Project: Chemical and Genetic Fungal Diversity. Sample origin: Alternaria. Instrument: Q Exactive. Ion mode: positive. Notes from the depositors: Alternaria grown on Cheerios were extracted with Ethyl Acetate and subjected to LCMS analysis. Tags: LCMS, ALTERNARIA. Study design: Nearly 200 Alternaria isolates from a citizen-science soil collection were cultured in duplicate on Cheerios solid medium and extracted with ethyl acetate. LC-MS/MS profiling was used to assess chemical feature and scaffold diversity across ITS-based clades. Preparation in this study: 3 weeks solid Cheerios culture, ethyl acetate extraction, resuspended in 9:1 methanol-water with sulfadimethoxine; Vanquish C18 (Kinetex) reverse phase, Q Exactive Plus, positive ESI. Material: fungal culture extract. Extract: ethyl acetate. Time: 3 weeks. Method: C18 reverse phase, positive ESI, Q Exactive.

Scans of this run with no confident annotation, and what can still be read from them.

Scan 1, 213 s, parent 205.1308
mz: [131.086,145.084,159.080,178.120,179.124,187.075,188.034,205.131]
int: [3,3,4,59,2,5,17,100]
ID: Best ion formula, uncertain: C10H18N2NaO+. This scan alone may not settle the call.

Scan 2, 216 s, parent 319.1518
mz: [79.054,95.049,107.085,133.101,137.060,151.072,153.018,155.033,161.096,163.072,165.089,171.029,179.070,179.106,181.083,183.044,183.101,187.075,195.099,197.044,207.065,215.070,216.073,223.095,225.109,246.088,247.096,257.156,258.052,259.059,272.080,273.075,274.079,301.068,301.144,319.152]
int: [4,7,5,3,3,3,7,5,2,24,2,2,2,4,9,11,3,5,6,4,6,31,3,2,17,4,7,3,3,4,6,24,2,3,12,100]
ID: Best ion formula, uncertain: C18H23O5+. This scan alone may not settle the call.

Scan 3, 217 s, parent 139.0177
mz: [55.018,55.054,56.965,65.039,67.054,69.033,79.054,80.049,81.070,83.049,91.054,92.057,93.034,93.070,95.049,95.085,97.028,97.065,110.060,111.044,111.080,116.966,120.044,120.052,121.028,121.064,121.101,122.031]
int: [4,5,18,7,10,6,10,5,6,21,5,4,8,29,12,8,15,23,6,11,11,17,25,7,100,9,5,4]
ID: Low-mass fragments fit 65.039 C5H5+.

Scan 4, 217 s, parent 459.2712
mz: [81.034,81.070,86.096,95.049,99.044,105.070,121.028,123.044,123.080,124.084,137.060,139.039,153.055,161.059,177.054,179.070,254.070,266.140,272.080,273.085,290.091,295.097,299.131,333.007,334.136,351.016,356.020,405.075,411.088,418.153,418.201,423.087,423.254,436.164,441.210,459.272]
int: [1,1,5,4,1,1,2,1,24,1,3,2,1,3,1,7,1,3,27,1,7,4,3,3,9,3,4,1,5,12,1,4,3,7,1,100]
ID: Low-mass fragments fit 123.080 C8H11O+, 95.049 C6H7O+, 86.096 C5H12N+. Possible markers: 86.096 (leucine or isoleucine immonium).

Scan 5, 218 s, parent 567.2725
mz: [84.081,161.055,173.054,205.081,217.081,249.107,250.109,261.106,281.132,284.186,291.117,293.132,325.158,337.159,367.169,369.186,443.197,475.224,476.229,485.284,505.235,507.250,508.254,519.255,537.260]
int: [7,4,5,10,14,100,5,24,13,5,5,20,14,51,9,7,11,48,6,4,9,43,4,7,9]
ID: Formula candidates: C28H43N2O8S+, score 0.14. Neutral losses: C2H4O2 to 507.250. Low-mass fragments fit 84.081 C5H10N+.

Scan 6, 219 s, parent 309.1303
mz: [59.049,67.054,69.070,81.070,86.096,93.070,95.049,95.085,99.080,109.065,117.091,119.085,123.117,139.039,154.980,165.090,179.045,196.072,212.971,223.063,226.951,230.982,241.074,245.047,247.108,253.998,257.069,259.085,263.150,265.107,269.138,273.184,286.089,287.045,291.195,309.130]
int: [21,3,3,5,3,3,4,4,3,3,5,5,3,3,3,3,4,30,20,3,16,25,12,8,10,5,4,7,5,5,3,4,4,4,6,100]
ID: Best ion formula, uncertain: C14H22NaO6+. This ion alone may not settle the call.

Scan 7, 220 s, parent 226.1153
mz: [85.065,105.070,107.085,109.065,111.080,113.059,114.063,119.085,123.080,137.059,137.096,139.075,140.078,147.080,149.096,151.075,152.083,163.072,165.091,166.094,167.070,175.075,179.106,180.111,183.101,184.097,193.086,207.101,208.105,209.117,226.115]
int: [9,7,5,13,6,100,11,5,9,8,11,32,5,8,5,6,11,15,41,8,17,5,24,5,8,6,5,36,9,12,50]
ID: C12H17O4+; most likely C12H16O4 as [M+H]+. No structure assigned. The selected precursor is its M+1 isotope peak.

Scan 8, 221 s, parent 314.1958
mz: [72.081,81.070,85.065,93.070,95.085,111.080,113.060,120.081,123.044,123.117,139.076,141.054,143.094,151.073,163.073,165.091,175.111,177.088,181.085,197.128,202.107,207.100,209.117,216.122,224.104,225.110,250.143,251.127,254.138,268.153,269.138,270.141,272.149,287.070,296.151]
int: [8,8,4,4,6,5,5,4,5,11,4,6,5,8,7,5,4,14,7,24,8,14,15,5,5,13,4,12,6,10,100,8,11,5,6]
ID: C16H28NO5+; most likely C16H24O5 as [M+NH4]+. No structure assigned.

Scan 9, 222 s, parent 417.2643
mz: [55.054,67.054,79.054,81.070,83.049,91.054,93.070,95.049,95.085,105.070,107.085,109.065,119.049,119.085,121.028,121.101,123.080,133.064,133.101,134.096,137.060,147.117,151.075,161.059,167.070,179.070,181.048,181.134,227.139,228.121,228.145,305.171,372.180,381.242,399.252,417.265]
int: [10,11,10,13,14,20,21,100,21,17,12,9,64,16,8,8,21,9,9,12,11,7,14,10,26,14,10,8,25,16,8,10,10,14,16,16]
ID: Best ion formula, uncertain: C25H37O5+. This scan alone may not settle the call.

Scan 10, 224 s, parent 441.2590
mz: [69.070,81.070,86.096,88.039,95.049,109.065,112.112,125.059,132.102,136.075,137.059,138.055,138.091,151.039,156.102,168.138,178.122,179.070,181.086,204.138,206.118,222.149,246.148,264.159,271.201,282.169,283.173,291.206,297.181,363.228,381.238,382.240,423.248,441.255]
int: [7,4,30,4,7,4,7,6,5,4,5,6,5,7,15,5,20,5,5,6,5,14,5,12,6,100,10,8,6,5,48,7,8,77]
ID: Formula candidates: C22H37N2O7+, score 0.85. Top candidate: [M+H]+ of C22H36N2O7. Neutral losses: C2H4O2 to 381.238. Low-mass fragments fit 156.102 C8H14NO2+, 95.049 C6H7O+, 86.096 C5H12N+. Possible markers: 86.096 (leucine or isoleucine immonium).

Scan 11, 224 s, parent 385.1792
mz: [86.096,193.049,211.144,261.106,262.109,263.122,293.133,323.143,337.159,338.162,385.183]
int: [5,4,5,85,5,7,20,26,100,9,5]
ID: Peaks explained: 337.159 C12H22N6NaO4+, 323.143 C11H20N6NaO4+, 293.133 C10H18N6NaO3+. Best ion formula, uncertain: C13H26N6NaO6+.
Chance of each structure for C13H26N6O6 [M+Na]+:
COCN(COC)c1nc(N(CO)CO)nc(N(COC)COC)n1, p=0.32
COCN(CO)c1nc(N(CO)COC)nc(N(COC)COC)n1, p=0.12
other, p=0.56

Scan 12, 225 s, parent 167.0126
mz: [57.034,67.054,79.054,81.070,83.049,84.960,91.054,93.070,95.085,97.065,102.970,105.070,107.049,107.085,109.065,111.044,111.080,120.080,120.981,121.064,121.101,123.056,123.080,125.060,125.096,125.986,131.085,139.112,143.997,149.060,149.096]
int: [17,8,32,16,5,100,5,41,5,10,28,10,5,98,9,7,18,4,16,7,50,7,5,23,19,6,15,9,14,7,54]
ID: Likely inorganic or metal-containing ion. This scan alone may not settle the call.

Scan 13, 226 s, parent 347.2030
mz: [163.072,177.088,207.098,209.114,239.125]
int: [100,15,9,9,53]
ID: Tentatively COCNc1nc(N(COC)COC)nc(N(COC)COC)n1 (C13H26N6O5, [M+H]+). Class: Triazines.
Chance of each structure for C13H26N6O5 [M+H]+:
COCNc1nc(N(COC)COC)nc(N(COC)COC)n1, p=0.69
other, p=0.31

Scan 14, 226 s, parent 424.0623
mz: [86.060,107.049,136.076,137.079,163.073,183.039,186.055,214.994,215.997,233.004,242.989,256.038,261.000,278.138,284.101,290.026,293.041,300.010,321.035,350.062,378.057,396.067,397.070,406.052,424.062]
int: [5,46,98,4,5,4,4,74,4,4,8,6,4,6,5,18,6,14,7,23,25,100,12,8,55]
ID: C17H18N3O6S2+; most likely C17H17N3O6S2 as [M+H]+. No structure assigned.

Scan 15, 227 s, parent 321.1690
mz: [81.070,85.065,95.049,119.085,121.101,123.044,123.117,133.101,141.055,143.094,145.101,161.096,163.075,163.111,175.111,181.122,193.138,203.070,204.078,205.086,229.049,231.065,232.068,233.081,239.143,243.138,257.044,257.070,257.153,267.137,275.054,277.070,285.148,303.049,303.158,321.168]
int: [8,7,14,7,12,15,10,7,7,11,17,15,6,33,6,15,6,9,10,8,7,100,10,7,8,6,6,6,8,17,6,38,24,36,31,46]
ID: Assigned ions: 303.158 C18H23O4+, 285.148 C18H21O3+, 163.111 C11H15O+. C18H25O5+; most likely C18H24O5 as [M+H]+. No structure assigned.

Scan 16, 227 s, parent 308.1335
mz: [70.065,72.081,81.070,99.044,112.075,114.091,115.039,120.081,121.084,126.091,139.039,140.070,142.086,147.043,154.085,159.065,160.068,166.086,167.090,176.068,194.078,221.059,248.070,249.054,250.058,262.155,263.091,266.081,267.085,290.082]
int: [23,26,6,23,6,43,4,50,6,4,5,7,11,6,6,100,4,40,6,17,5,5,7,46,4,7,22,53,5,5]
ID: The ion is C12H22NO8+. This scan alone may not settle the call.
